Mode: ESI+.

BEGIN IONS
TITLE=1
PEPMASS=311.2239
309.206 11
275.203 9 C18H27O2+ loss of 2 H2O
235.088 13
165.128 11 C11H17O+ loss of C7H14O3
165.092 11 C10H13O2+ loss of C8H18O2
151.114 8
149.061 100 C9H9O2+ loss of C9H22O2
139.112 9 C9H15O+ loss of C9H16O3
137.098 8
123.081 8 C8H11O+ loss of C10H20O3
107.087 11 C8H11+
105.034 49 C7H5O+
95.087 8 C7H11+
93.072 9
END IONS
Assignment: Ion formula probably C18H31O4+. Observed at 4.9 min.

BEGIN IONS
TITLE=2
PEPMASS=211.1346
150.067 5
149.061 49 C9H9O2+ loss of C3H10O
149.035 5
105.035 100 C7H5O+ loss of C5H14O2
95.088 7
95.051 13 C6H7O+ loss of C6H12O2
81.072 8 C6H9+ loss of C6H10O3
79.056 6
77.039 6 C6H5+ loss of C6H14O3
END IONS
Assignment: C12H19O3+; most likely C12H18O3 as [M+H]+. No structure assigned. This scan alone may not settle the call. Observed at 5.0 min.

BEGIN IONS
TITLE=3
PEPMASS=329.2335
293.213 23 C18H29O3+ loss of 2 H2O
211.136 14
193.127 9
173.122 7
157.123 15 C9H17O2+ loss of C9H16O3
155.108 9 C9H15O2+ loss of C9H18O3
151.114 8 C10H15O+ loss of C8H18O4
149.061 100 C9H9O2+ loss of C9H24O3
147.118 8 C11H15+ loss of C7H18O5
139.111 10 C9H15O+ loss of C9H18O4
125.096 8 C8H13O+
121.104 6
109.103 14 C8H13+
105.035 21 C7H5O+
END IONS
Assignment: A weak lead: FA 18:2;O3, C18H32O5, [M+H]+. Observed at 5.0 min.

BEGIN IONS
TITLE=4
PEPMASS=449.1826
449.182 100 C21H30NaO9+ precursor
447.274 9
447.238 10
411.240 4
333.096 24 C15H18NaO7+ loss of C6H12O2
259.156 8 C13H23O5+ loss of C8H7NaO4
245.137 8
241.146 5 C13H21O4+
227.129 5 C12H19O4+
191.107 4 C12H15O2+
185.118 4 C10H17O3+
139.114 7
125.099 5
121.101 6 C9H13+
END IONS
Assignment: Ion formula probably C21H30NaO9+. This scan alone may not settle the call. Observed at 5.0 min.

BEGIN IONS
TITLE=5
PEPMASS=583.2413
583.240 100 C26H40NaO13+ precursor
581.368 19
581.330 18
580.344 11
524.228 23
523.219 72
463.197 46
403.177 26 C20H28NaO7+ loss of C6H12O6
343.153 11 C18H24NaO5+
337.105 21
283.130 10 C16H20NaO3+
267.159 23
201.131 19
143.085 21
END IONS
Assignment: Ion formula probably C26H40NaO13+. Observed at 5.1 min.

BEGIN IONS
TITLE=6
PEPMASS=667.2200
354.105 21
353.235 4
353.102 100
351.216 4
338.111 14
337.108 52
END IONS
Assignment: Tentative formulas, best first: C38H35O11+ (score 0.31, explains 82%). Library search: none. Observed at 5.1 min.

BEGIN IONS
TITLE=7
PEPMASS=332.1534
166.059 5
165.055 37 C9H9O3+ (*OCCOC(=O)c1ccccc1)
150.065 9
149.060 100 C9H9O2+ (*CCOC(=O)c1ccccc1)
121.030 21 C7H5O2+ (*OC(=O)c1ccccc1)
105.035 27 C7H5O+ benzoyl
END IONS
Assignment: [M+NH4]+ of C18H18O5, probably Diethylene glycol dibenzoate, O=C(OCCOCCOC(=O)c1ccccc1)c1ccccc1. Likely class: Benzene and substituted derivatives. This scan alone may not settle the call. Observed at 5.2 min.
Chance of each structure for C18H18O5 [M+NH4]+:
- Diethylene glycol dibenzoate, O=C(OCCOCCOC(=O)c1ccccc1)c1ccccc1: 0.82
- something else: 0.18

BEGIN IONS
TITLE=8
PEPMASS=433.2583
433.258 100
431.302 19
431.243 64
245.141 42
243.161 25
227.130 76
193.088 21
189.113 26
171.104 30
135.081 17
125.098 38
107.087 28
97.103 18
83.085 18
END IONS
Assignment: By mass alone: 107.087 C8H11+, 83.085 C6H11+. Tentative formulas, best first: C25H37O6+ (score 0.39, explains 83%). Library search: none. Observed at 5.2 min.

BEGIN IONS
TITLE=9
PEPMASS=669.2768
669.277 82 C30H46NaO15+ precursor
622.043 8
610.260 11
609.254 49
550.241 10
549.235 29
489.217 16 C19H37O14+ loss of C11H9NaO
429.196 10 C17H33O12+
354.107 11
353.198 12
353.103 100
338.111 16
337.105 90
227.145 24 C16H19O+
END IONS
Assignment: Ion formula probably C30H46NaO15+. Observed at 5.3 min.

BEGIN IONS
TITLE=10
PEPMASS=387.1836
121.065 20 C8H9O+
119.051 5 C8H7O+
106.074 12
105.071 100 C8H9+
END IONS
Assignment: [M+H]+ of C22H26O6; best candidate, uncertain: Cc1ccc(C2OC3COC(c4ccc(C)cc4)OC3C(C(O)CO)O2)cc1. Observed at 5.3 min.
Chance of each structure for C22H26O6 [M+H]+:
- Cc1ccc(C2OC3COC(c4ccc(C)cc4)OC3C(C(O)CO)O2)cc1: 0.51
- Cc1ccc(C2OCC(C3OC(c4ccc(C)cc4)OC3C(O)CO)O2)cc1: 0.05
- Cc1ccc(C2OCC(C(O)C(O)C3COC(c4ccc(C)cc4)O3)O2)cc1: 0.04
- something else: 0.40

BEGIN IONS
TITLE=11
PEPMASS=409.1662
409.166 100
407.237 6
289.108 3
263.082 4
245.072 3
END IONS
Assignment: Ion formula probably C22H26NaO6+. This scan alone may not settle the call. Observed at 5.3 min.

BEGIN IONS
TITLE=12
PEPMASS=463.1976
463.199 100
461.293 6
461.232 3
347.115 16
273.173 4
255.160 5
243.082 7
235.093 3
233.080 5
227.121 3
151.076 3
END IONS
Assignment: Ion formula probably C22H32NaO9+. This scan alone may not settle the call. Observed at 5.4 min.

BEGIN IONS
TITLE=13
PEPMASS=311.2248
275.204 9 C18H27O2+ loss of 2 H2O
209.120 9
175.108 8
149.062 100 C9H9O2+ loss of C9H22O2
145.103 9 C11H13+ loss of C7H18O4
137.096 8 C9H13O+ loss of C9H18O3
133.101 8 C10H13+ loss of C8H18O4
123.082 7 C8H11O+ loss of C10H20O3
119.051 14 C8H7O+ loss of C10H24O3
109.102 7 C8H13+
107.087 7 C8H11+
105.035 40 C7H5O+
95.087 10 C7H11+
93.072 9
END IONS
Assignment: Composition C18H31O4+; not identified further. This scan alone may not settle the call. Observed at 5.5 min.

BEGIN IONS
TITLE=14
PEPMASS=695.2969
695.296 100 C32H48NaO15+ precursor
693.361 12
636.280 21
635.274 47
575.253 12
385.193 9
383.213 9
381.224 12
381.189 11
371.213 20
353.206 8 C21H30NaO3+
351.212 8
337.109 12
253.159 20
END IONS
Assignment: Ion formula probably C32H48NaO15+. This scan alone may not settle the call. Observed at 5.5 min.

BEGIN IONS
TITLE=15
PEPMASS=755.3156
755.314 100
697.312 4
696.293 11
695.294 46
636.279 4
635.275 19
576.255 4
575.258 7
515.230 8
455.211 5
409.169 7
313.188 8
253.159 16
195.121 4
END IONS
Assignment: Mass differences fit C2H4O2 to 695.294, C6H12O6 to 575.258. Tentative formulas, best first: C36H51O17+ (score 0.18, explains 94%). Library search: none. Observed at 5.5 min.

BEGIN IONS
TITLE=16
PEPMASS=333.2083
333.205 4 C20H29O4+ precursor
150.065 12
149.061 100 C9H9O2+ loss of C11H20O2
105.035 24 C7H5O+
END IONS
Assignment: Ion formula probably C20H29O4+. This scan alone may not settle the call. Observed at 5.5 min.

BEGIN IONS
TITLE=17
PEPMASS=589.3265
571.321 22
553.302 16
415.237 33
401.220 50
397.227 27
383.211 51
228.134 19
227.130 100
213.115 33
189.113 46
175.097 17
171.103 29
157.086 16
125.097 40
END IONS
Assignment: Mass differences fit 2 H2O to 553.302. Tentative formulas, best first: C29H49O12+ (score 0.09, explains 95%). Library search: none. Observed at 5.6 min.

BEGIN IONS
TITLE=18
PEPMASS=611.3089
611.309 100 C29H48NaO12+ precursor
609.326 7
608.369 2
437.223 8 C23H33O8+ loss of C6H15NaO4
424.203 3
423.202 20
401.226 2 C22H34NaO5+
337.109 4 C11H22NaO10+
245.138 2
227.130 4 C12H19O4+
213.114 2 C11H17O4+
211.096 9
197.077 3 C8H14NaO4+
189.114 2 C9H17O4+
END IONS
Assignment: Ion formula probably C29H48NaO12+. Observed at 5.6 min.

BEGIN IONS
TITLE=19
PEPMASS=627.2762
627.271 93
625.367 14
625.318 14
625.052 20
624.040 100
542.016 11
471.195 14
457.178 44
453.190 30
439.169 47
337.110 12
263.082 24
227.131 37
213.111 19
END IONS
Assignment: Ion formula probably C29H48KO12+. This ion alone may not settle the call. Observed at 5.6 min.

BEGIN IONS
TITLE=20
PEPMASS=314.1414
263.082 4
245.072 5
150.065 13
149.062 100 C9H9O2+ loss of C9H11NO2
105.036 34
END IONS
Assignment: Ion formula probably C18H20NO4+. This scan alone may not settle the call. Observed at 5.6 min.

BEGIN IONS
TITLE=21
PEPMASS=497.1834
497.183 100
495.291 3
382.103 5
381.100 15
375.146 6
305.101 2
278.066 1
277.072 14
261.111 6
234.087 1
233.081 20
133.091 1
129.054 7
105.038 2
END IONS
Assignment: C25H30NaO9+; most likely C25H30O9 as [M+Na]+. No structure assigned. Likely class: Benzene and substituted derivatives. This scan alone may not settle the call. Observed at 5.7 min.

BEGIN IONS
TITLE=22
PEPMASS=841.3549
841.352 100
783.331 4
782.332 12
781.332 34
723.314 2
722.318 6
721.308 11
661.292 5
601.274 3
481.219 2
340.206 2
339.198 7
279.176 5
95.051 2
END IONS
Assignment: Mass differences fit C2H4O2 to 781.332, C6H12O6 to 661.292. By mass alone: 95.051 C6H7O+. No confident formula. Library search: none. Observed at 5.7 min.

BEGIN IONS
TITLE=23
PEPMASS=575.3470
557.341 18
415.237 33 C21H35O8+ loss of C8H16O3
387.242 52 C20H35O7+ loss of C9H16O4
369.232 38 C20H33O6+
365.140 26
338.112 21
337.106 100
261.112 57 C15H17O4+
245.140 31 C12H21O5+
227.129 77 C12H19O4+
189.114 75 C9H17O4+
171.103 41 C9H15O3+
125.097 41 C8H13O+
97.102 18 C7H13+
END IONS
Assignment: Ion formula probably C29H51O11+. This scan alone may not settle the call. Observed at 5.7 min.

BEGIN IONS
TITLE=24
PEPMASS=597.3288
597.330 100 C29H50NaO11+ precursor
595.352 31
594.346 3
439.233 3
437.217 12 C21H34NaO8+ loss of C8H16O3
423.240 3
409.222 15
387.243 4
369.202 3
337.107 4
319.150 3
227.127 6
211.094 9 C9H16NaO4+
189.115 3
END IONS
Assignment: Composition C29H50NaO11+; not identified further. Likely class: Glycerolipids. Observed at 5.7 min.

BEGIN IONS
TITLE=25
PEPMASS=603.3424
585.334 13 C30H49O11+ loss of H2O
567.320 18 C30H47O10+ loss of 2 H2O
416.242 18
415.237 63 C21H35O8+ loss of C9H16O4
397.228 56
379.215 12 C21H31O6+
365.140 17
245.141 12 C12H21O5+
228.133 14
227.130 100 C12H19O4+
189.114 62 C9H17O4+
171.103 25 C9H15O3+
153.093 14
125.096 32 C8H13O+
END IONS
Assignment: Ion formula probably C30H51O12+. Observed at 5.8 min.

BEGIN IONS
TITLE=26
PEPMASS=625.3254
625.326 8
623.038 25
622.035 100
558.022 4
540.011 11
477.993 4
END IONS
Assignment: Ion formula probably C30H50NaO12+. This scan alone may not settle the call. Much of the strong signal is not assigned to this ion. Observed at 5.8 min.

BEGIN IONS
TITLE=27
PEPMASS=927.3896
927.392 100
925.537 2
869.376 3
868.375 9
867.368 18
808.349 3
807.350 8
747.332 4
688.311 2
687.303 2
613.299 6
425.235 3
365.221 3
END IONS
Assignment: Mass differences fit C2H4O2 to 867.368, C6H12O6 to 747.332. No confident formula. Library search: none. Observed at 5.9 min.

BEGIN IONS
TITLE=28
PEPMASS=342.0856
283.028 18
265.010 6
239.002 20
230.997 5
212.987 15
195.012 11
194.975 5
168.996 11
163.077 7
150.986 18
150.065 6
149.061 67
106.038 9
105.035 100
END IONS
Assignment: No confident formula. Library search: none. Observed at 6.0 min.

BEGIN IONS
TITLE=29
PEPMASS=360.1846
217.148 6
201.154 10
179.071 5 C10H11O3+ loss of C10H15NO2
163.079 14
150.064 12
149.061 100 C9H9O2+
143.110 4
121.026 5
105.036 36
END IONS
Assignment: Ion formula probably C20H26NO5+. Observed at 6.0 min.

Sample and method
Sample origin: Homo sapiens
Instrument: maXis
Preparation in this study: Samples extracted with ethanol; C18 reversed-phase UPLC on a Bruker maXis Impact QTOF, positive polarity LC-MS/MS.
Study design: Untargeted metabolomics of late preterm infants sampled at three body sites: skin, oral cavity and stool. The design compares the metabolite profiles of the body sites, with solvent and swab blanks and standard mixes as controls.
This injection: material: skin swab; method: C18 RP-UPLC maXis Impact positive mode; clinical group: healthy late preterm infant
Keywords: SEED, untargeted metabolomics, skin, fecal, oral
